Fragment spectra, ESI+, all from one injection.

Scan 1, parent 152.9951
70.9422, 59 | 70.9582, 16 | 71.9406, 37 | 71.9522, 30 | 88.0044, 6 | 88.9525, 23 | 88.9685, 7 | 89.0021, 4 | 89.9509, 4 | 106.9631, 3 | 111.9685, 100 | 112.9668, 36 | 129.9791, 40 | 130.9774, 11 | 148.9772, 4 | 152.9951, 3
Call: Likely inorganic or metal-containing ion. Confidence 0.80. Retention time: 12.0 min.

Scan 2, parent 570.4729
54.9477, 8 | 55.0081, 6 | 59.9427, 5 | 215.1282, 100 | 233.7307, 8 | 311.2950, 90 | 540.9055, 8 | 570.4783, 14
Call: Ranked ion formulas (unconfirmed): C33H64NO6+ (59% of fragment height). Retention time: 8.2 min.

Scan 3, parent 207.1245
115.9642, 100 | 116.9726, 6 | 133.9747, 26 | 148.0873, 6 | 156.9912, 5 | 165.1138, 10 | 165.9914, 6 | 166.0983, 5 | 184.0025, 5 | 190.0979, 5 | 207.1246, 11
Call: Tentative composition C10H15N4O+. This ion alone may not settle the call. Some main peaks are unassigned, so the spectrum may be mixed. Retention time: 8.8 min.

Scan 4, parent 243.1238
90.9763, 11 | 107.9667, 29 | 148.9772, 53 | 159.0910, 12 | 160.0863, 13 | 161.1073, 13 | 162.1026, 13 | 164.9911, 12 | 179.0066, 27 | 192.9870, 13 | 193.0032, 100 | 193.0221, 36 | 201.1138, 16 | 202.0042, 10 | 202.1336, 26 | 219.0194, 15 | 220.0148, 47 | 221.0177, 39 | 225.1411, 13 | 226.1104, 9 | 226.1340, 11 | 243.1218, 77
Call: Tentative composition C13H15N4O+. This scan alone may not settle the call. Retention time: 11.8 min.

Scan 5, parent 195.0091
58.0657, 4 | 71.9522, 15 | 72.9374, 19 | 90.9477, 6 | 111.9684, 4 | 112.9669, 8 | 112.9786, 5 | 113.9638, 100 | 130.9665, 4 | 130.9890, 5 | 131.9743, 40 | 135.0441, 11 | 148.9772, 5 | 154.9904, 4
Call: Likely inorganic or metal-containing ion. Confidence 0.80. Retention time: 7.4 min.

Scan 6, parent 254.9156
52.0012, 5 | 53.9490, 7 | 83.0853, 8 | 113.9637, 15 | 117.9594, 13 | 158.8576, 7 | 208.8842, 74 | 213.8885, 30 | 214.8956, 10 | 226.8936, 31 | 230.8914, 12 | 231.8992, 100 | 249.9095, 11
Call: Likely inorganic or metal-containing ion. Confidence 0.80. Retention time: 11.9 min.

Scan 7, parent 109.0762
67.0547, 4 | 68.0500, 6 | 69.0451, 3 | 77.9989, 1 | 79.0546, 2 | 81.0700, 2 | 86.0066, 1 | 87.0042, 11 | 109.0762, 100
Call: Ion formula C6H9N2+; adduct and structure open. Retention time: 9.5 min.

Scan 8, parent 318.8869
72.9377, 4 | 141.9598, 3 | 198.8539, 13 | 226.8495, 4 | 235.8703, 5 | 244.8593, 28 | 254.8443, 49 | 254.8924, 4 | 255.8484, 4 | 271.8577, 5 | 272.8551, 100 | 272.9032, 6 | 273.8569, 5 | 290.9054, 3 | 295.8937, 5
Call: Likely inorganic or metal-containing ion. Confidence 0.80. Retention time: 12.0 min.

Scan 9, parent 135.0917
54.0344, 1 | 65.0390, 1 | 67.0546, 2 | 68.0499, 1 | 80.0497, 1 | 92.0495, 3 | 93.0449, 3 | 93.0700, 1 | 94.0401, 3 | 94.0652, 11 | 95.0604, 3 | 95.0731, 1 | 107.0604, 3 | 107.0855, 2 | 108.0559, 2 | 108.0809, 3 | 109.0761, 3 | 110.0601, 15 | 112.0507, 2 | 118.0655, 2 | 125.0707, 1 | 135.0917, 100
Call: Ion formula C8H11N2+; adduct and structure open. Confidence 0.99. Retention time: 11.7 min.
Annotated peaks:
m/z 54.0344 C3H4N+
m/z 65.0390 C5H5+
m/z 67.0546 C5H7+
m/z 68.0499 C4H6N+
m/z 80.0497 C5H6N+
m/z 92.0495 C6H6N+
m/z 93.0449 C5H5N2+
m/z 93.0700 C7H9+
m/z 94.0652 C6H8N+
m/z 95.0604 C5H7N2+
m/z 107.0604 C6H7N2+
m/z 108.0809 C7H10N+
m/z 109.0761 C6H9N2+
m/z 118.0655 C8H8N+
m/z 135.0917 C8H11N2+ precursor

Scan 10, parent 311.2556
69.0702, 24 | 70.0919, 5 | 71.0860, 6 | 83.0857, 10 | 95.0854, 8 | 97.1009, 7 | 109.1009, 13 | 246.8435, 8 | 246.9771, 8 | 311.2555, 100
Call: Unknown. Retention time: 7.6 min.

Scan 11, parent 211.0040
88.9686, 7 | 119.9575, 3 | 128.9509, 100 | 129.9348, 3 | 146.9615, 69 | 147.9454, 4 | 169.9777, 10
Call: Likely inorganic or metal-containing ion. Confidence 0.80. Retention time: 7.5 min.

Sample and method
Mass spectrometer: Q Exactive
Material: Sigma chemical standard mixture
Run type: standard
Method: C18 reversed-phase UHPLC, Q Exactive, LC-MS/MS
Project: ONR - Primary - Standards
